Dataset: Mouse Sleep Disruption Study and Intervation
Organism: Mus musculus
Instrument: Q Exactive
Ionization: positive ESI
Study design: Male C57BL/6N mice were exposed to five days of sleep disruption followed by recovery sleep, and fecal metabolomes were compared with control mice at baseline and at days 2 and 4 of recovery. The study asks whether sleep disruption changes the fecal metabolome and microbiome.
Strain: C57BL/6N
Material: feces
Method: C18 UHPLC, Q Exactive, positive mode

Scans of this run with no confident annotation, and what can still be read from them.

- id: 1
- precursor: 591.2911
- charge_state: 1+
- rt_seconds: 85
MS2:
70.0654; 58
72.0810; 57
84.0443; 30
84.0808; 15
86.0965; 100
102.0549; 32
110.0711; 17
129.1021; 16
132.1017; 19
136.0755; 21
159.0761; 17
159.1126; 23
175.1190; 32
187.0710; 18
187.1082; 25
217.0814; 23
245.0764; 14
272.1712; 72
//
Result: Fragments with one fitting formula: 159.1126 C7H15N2O2+, 159.0761 C6H11N2O3+, 110.0711 C5H8N3+, 102.0549 C4H8NO2+, 86.0965 C5H12N+, 84.0808 C5H10N+, 84.0443 C4H6NO+, 72.0810 C4H10N+, 70.0654 C4H8N+.

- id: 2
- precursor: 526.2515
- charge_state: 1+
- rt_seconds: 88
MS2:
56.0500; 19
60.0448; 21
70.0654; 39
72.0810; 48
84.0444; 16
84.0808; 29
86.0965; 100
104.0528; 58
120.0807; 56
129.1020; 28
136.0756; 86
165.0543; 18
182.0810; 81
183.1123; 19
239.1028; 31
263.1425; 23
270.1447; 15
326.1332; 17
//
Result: Likely formula C23H35N5O9 ([M+H]+, ion C23H36N5O9+). Class: Polypeptides. Confidence 0.89.
Possible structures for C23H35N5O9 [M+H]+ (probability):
  0.21 CC(C)CC(N)C(=O)NC(CO)C(=O)NC(CO)C(=O)NCC(=O)NC(Cc1ccc(O)cc1)C(=O)O (in silico)
  0.79 something else
Fragment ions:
  326.1332 = C14H20N3O6+
  270.1447 = C12H20N3O4+
  263.1425 = C19H19O+
  239.1028 = C11H15N2O4+
  183.1123 = C9H15N2O2+
  182.0810 = C9H12NO3+
  165.0543 = C9H9O3+
  86.0965 = C5H12N+
  84.0808 = C5H10N+
  84.0444 = C4H6NO+
  72.0810 = C4H10N+
  70.0654 = C4H8N+
  60.0448 = C2H6NO+
  56.0500 = C3H6N+

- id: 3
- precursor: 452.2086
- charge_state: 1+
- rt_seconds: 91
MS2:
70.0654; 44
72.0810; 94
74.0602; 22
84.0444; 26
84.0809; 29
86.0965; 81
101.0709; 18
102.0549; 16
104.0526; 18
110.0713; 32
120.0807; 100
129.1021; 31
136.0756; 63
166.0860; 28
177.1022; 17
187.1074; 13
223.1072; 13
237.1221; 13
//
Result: Fragments with one fitting formula: 102.0549 C4H8NO2+, 101.0709 C4H9N2O+, 86.0965 C5H12N+, 84.0809 C5H10N+, 84.0444 C4H6NO+, 74.0602 C3H8NO+, 72.0810 C4H10N+, 70.0654 C4H8N+.

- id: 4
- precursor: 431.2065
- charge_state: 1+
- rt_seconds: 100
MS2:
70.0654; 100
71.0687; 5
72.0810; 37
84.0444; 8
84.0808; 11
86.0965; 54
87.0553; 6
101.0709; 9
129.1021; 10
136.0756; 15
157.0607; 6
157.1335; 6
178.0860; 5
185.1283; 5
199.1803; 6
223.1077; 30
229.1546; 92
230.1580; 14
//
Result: Fragments with one fitting formula: 157.1335 C8H17N2O+, 157.0607 C6H9N2O3+, 101.0709 C4H9N2O+, 87.0553 C3H7N2O+, 86.0965 C5H12N+, 84.0808 C5H10N+, 84.0444 C4H6NO+, 72.0810 C4H10N+, 70.0654 C4H8N+. Candidate ion formulas, none certain: C25H27N4O3+, score 0.33.

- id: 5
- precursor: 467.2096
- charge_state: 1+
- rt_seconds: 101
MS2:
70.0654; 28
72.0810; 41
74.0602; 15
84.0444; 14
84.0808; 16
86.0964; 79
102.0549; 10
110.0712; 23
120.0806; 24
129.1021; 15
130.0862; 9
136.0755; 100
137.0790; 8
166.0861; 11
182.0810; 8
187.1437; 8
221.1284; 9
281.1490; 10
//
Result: Ion formula probably C19H32N4NaO8+. Another ion of the same compound would help confirm this. Confidence 0.73.
Fragment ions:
  281.1490 = C14H21N2O4+ (loss of C5H11N2NaO4)
  221.1284 = C12H17N2O2+
  187.1437 = C9H19N2O2+
  182.0810 = C9H12NO3+
  166.0861 = C9H12NO2+
  130.0862 = C6H12NO2+
  110.0712 = C5H8N3+
  102.0549 = C4H8NO2+
  86.0964 = C5H12N+
  84.0808 = C5H10N+
  84.0444 = C4H6NO+
  74.0602 = C3H8NO+
  72.0810 = C4H10N+
  70.0654 = C4H8N+

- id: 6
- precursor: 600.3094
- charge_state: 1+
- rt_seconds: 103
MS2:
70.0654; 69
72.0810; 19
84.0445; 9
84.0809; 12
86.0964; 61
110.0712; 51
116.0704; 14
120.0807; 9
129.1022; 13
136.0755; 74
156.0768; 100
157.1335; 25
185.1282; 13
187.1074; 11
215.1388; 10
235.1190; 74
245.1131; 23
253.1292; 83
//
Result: Ion formula probably C29H42N7O7+. This scan alone may not settle the call. Confidence 0.60.
Fragment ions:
  253.1292 = C11H17N4O3+
  235.1190 = C11H15N4O2+
  215.1388 = C10H19N2O3+
  187.1074 = C8H15N2O3+
  185.1282 = C9H17N2O2+
  157.1335 = C8H17N2O+
  156.0768 = C6H10N3O2+
  116.0704 = C5H10NO2+
  110.0712 = C5H8N3+
  86.0964 = C5H12N+
  84.0809 = C5H10N+
  84.0445 = C4H6NO+
  72.0810 = C4H10N+
  70.0654 = C4H8N+

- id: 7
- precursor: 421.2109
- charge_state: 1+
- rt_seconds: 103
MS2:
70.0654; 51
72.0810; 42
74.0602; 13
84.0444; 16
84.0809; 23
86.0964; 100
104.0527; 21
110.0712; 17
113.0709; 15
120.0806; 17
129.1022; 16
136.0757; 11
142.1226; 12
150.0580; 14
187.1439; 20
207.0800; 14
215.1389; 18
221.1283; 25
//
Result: Ion formula probably C17H33N4O6S+. Confidence 0.71.
Fragment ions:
  221.1283 = C12H17N2O2+
  215.1389 = C10H19N2O3+
  187.1439 = C9H19N2O2+
  150.0580 = C5H12NO2S+
  142.1226 = C8H16NO+
  113.0709 = C5H9N2O+
  110.0712 = C5H8N3+
  104.0527 = C4H10NS+
  86.0964 = C5H12N+
  84.0809 = C5H10N+
  84.0444 = C4H6NO+
  74.0602 = C3H8NO+
  72.0810 = C4H10N+
  70.0654 = C4H8N+

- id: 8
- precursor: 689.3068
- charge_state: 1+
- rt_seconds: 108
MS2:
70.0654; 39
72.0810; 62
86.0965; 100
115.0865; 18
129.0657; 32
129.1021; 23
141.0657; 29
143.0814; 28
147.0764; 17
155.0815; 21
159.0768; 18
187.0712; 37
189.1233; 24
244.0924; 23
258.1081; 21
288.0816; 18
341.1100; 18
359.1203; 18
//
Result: Likely formula C27H44N8O13 ([M+H]+, ion C27H45N8O13+). Confidence 0.90.
Fragment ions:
  258.1081 = C10H16N3O5+
  244.0924 = C9H14N3O5+
  189.1233 = C8H17N2O3+
  187.0712 = C7H11N2O4+
  159.0768 = C6H11N2O3+
  155.0815 = C7H11N2O2+
  147.0764 = C5H11N2O3+
  143.0814 = C6H11N2O2+
  141.0657 = C6H9N2O2+
  129.0657 = C5H9N2O2+
  115.0865 = C5H11N2O+
  86.0965 = C5H12N+
  72.0810 = C4H10N+
  70.0654 = C4H8N+

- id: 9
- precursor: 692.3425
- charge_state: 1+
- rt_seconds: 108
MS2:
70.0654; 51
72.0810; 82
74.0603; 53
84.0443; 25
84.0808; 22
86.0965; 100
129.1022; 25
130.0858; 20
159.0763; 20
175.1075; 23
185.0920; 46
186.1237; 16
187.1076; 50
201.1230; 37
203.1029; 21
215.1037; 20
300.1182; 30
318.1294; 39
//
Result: Fragments with one fitting formula: 159.0763 C6H11N2O3+, 86.0965 C5H12N+, 84.0808 C5H10N+, 84.0443 C4H6NO+, 74.0603 C3H8NO+, 72.0810 C4H10N+, 70.0654 C4H8N+.

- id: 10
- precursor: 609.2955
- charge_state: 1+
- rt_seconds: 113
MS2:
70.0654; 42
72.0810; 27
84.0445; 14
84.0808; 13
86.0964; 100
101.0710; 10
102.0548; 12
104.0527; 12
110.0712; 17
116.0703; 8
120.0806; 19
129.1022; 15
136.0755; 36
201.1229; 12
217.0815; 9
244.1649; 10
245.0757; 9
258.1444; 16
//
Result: Fragments with one fitting formula: 116.0703 C5H10NO2+, 110.0712 C5H8N3+, 102.0548 C4H8NO2+, 101.0710 C4H9N2O+, 86.0964 C5H12N+, 84.0808 C5H10N+, 84.0445 C4H6NO+, 72.0810 C4H10N+, 70.0654 C4H8N+.

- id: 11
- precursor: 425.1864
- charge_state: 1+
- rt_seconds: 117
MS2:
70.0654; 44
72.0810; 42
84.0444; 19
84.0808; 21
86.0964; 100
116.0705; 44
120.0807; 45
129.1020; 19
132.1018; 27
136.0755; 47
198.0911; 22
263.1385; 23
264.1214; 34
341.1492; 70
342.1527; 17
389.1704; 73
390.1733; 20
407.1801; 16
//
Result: Fragments with one fitting formula: 132.1018 C6H14NO2+, 116.0705 C5H10NO2+, 86.0964 C5H12N+, 84.0808 C5H10N+, 84.0444 C4H6NO+, 72.0810 C4H10N+, 70.0654 C4H8N+.

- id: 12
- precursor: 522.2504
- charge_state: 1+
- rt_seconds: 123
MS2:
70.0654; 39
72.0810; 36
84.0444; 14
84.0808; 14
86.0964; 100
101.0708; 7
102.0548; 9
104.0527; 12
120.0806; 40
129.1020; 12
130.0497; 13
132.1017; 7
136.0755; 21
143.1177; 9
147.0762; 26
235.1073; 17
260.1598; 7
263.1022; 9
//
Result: Fragments with one fitting formula: 147.0762 C5H11N2O3+, 143.1177 C7H15N2O+, 132.1017 C6H14NO2+, 130.0497 C5H8NO3+, 102.0548 C4H8NO2+, 101.0708 C4H9N2O+, 86.0964 C5H12N+, 84.0808 C5H10N+, 84.0444 C4H6NO+, 72.0810 C4H10N+, 70.0654 C4H8N+.

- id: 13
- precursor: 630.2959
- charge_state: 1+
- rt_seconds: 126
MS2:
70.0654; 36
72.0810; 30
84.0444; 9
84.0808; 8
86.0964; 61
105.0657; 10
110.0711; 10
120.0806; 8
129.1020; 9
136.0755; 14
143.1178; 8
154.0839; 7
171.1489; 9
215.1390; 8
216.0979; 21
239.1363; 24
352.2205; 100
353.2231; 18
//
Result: The ion is C26H48NO16+. This scan alone may not settle the call. Confidence 0.96.

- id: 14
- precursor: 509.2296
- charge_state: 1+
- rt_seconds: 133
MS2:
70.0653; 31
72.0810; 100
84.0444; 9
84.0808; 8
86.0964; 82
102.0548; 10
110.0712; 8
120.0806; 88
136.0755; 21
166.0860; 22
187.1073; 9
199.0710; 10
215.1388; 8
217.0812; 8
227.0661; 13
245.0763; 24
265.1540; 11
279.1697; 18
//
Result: Fragments with one fitting formula: 110.0712 C5H8N3+, 102.0548 C4H8NO2+, 86.0964 C5H12N+, 84.0808 C5H10N+, 84.0444 C4H6NO+, 72.0810 C4H10N+, 70.0653 C4H8N+.

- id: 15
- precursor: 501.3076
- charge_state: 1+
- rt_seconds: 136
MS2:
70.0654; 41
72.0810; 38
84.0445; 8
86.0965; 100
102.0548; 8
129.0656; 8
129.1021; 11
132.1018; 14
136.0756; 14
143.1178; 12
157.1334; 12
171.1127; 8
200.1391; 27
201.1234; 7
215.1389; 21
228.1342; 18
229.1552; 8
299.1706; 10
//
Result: Fragments with one fitting formula: 171.1127 C8H15N2O2+, 157.1334 C8H17N2O+, 143.1178 C7H15N2O+, 132.1018 C6H14NO2+, 129.0656 C5H9N2O2+, 102.0548 C4H8NO2+, 86.0965 C5H12N+, 84.0445 C4H6NO+, 72.0810 C4H10N+, 70.0654 C4H8N+.

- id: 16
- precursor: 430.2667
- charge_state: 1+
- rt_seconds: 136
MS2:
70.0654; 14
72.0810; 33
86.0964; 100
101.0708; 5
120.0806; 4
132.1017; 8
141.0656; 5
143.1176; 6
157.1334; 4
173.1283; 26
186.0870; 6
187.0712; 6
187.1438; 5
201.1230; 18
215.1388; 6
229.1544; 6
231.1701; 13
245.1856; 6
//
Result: Likely formula C19H35N5O6 ([M+H]+, ion C19H36N5O6+). Confidence 0.77.
Fragment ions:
  245.1856 = C12H25N2O3+ (loss of C7H11N3O3)
  231.1701 = C11H23N2O3+ (loss of C8H13N3O3)
  229.1544 = C11H21N2O3+
  215.1388 = C10H19N2O3+
  201.1230 = C9H17N2O3+
  187.1438 = C9H19N2O2+
  187.0712 = C7H11N2O4+
  186.0870 = C7H12N3O3+
  173.1283 = C8H17N2O2+
  157.1334 = C8H17N2O+
  143.1176 = C7H15N2O+
  141.0656 = C6H9N2O2+
  132.1017 = C6H14NO2+
  101.0708 = C4H9N2O+
  86.0964 = C5H12N+
  72.0810 = C4H10N+
  70.0654 = C4H8N+

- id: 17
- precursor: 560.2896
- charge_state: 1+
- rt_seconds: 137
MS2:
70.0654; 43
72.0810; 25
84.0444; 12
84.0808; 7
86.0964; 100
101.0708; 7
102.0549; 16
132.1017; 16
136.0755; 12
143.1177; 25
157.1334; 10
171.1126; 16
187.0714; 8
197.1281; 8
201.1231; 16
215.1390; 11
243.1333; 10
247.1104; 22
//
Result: Fragments with one fitting formula: 171.1126 C8H15N2O2+, 157.1334 C8H17N2O+, 143.1177 C7H15N2O+, 132.1017 C6H14NO2+, 102.0549 C4H8NO2+, 101.0708 C4H9N2O+, 86.0964 C5H12N+, 84.0808 C5H10N+, 84.0444 C4H6NO+, 72.0810 C4H10N+, 70.0654 C4H8N+.

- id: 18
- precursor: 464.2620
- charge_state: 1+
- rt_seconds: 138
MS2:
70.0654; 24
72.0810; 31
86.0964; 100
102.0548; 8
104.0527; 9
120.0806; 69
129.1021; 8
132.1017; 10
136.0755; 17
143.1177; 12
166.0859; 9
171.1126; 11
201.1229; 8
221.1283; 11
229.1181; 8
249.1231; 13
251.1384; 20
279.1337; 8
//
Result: Fragments with one fitting formula: 171.1126 C8H15N2O2+, 143.1177 C7H15N2O+, 132.1017 C6H14NO2+, 102.0548 C4H8NO2+, 86.0964 C5H12N+, 72.0810 C4H10N+, 70.0654 C4H8N+.

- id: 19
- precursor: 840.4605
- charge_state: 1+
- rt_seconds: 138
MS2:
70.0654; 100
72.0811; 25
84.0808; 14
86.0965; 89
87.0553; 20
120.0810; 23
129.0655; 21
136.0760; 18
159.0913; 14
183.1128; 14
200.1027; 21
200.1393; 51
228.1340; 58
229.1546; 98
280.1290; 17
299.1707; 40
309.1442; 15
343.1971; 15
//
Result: Fragments with one fitting formula: 159.0913 C10H11N2+, 129.0655 C5H9N2O2+, 87.0553 C3H7N2O+, 86.0965 C5H12N+, 84.0808 C5H10N+, 72.0811 C4H10N+, 70.0654 C4H8N+.

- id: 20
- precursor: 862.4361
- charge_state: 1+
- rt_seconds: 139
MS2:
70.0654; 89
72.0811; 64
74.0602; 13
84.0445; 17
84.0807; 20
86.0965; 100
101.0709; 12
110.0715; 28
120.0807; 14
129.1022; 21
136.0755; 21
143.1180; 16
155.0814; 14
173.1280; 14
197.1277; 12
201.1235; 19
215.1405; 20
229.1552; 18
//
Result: Fragments with one fitting formula: 155.0814 C7H11N2O2+, 143.1180 C7H15N2O+, 101.0709 C4H9N2O+, 86.0965 C5H12N+, 84.0807 C5H10N+, 84.0445 C4H6NO+, 74.0602 C3H8NO+, 72.0811 C4H10N+, 70.0654 C4H8N+.

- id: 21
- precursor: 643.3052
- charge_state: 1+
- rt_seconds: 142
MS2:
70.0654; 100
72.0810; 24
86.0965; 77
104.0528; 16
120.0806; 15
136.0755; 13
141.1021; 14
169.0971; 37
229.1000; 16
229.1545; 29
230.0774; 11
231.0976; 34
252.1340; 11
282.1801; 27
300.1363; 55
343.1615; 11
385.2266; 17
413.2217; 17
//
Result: Fragments with one fitting formula: 169.0971 C8H13N2O2+, 141.1021 C7H13N2O+, 86.0965 C5H12N+, 72.0810 C4H10N+, 70.0654 C4H8N+.

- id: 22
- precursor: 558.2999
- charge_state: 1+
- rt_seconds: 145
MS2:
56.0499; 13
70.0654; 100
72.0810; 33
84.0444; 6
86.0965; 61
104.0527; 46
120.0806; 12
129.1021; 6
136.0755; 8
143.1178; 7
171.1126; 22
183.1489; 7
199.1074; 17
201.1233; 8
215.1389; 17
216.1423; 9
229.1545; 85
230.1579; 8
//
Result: Fragments with one fitting formula: 143.1178 C7H15N2O+, 86.0965 C5H12N+, 84.0444 C4H6NO+, 72.0810 C4H10N+, 70.0654 C4H8N+, 56.0499 C3H6N+.

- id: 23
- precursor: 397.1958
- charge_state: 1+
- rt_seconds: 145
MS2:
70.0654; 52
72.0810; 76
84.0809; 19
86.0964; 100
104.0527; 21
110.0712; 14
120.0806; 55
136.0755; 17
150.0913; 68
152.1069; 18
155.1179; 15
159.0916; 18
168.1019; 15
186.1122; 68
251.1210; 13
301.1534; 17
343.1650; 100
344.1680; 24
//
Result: Likely formula C19H28N2O7 ([M+H]+, ion C19H29N2O7+). Confidence 0.89.
Fragment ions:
  343.1650 = C19H23N2O4+ (loss of 3 H2O)
  301.1534 = C17H21N2O3+ (loss of C2H8O4)
  186.1122 = C9H16NO3+
  168.1019 = C9H14NO2+
  159.0916 = C10H11N2+
  155.1179 = C8H15N2O+
  152.1069 = C9H14NO+
  150.0913 = C9H12NO+
  86.0964 = C5H12N+
  84.0809 = C5H10N+
  72.0810 = C4H10N+
  70.0654 = C4H8N+

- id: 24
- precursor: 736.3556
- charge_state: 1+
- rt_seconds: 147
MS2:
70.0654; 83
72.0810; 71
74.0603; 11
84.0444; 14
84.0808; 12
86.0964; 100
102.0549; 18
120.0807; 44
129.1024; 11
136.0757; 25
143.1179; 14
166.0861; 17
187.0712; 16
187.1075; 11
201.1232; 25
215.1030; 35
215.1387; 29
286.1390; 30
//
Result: Fragments with one fitting formula: 143.1179 C7H15N2O+, 102.0549 C4H8NO2+, 86.0964 C5H12N+, 84.0808 C5H10N+, 84.0444 C4H6NO+, 74.0603 C3H8NO+, 72.0810 C4H10N+, 70.0654 C4H8N+.

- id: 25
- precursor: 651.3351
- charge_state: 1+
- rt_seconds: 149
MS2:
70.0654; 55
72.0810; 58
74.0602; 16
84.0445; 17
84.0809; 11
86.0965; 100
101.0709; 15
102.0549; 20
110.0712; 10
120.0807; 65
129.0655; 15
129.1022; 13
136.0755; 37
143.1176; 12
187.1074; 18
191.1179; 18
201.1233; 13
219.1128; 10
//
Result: Fragments with one fitting formula: 129.0655 C5H9N2O2+, 110.0712 C5H8N3+, 102.0549 C4H8NO2+, 101.0709 C4H9N2O+, 86.0965 C5H12N+, 84.0809 C5H10N+, 84.0445 C4H6NO+, 74.0602 C3H8NO+, 72.0810 C4H10N+, 70.0654 C4H8N+.
